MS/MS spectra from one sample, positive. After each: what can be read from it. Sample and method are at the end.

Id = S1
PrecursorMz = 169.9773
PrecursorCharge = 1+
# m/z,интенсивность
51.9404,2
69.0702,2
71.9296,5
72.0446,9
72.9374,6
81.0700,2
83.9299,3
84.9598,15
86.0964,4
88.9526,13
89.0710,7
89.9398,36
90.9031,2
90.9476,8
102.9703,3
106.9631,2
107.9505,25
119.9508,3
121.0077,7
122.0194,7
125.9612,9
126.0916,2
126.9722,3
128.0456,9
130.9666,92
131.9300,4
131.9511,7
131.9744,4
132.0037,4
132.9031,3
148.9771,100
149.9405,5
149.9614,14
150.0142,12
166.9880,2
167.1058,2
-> Reads as inorganic or metal-containing ion. Confidence 0.80. It comes off at 9.9 min.

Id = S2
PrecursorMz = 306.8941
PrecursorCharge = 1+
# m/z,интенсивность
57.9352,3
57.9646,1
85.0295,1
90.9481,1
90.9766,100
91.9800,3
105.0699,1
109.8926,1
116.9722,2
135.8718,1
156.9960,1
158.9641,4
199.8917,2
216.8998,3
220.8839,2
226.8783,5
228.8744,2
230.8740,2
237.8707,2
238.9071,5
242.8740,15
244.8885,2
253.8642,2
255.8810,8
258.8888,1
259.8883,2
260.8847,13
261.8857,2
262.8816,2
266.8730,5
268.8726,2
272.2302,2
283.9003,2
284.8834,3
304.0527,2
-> Reads as inorganic or metal-containing ion. Confidence 0.80. It comes off at 8.3 min.

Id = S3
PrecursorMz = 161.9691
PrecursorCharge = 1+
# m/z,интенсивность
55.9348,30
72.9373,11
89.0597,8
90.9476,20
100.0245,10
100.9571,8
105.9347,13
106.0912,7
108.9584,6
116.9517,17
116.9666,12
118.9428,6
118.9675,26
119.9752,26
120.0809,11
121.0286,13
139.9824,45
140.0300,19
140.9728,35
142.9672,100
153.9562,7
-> Reads as inorganic or metal-containing ion. Confidence 0.80. It comes off at 8.8 min.

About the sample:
Organism: Homo sapiens
Mass spectrometer: Q Exactive
Study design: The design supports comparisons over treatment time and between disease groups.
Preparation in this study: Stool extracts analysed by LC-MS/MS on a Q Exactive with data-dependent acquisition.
Time: week 3
Clinical group: ulcerative colitis
Material: feces
Data set: Untargeted Metabolomics Samples UCSD
MassIVE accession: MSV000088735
